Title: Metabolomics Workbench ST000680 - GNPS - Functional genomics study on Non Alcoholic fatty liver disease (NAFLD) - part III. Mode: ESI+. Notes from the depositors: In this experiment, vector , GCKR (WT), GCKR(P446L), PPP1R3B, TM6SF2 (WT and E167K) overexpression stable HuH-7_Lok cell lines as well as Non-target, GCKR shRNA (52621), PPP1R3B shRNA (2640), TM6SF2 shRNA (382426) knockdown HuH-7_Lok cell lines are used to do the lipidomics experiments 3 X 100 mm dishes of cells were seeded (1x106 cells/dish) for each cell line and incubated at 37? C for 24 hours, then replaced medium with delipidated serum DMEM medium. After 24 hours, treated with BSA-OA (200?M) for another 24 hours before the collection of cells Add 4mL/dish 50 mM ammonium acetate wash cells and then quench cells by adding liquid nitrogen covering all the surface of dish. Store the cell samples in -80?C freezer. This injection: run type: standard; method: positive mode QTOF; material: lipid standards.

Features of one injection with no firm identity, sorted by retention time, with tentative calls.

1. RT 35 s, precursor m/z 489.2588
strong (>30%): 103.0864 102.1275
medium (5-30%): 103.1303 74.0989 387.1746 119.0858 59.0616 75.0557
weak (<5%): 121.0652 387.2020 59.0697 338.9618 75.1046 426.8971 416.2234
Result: Ion formula probably C26H37N2O7+. This ion alone may not settle the call.

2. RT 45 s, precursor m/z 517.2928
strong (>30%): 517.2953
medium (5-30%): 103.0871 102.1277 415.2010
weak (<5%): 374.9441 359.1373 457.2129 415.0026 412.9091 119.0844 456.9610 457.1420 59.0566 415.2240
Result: Small ions: 103.0871 C4H11N2O+, 102.1277 C6H16N+.

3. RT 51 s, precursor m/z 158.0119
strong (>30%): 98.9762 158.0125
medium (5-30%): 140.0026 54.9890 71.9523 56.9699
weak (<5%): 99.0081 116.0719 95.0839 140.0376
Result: Reads as inorganic or metal-containing ion.
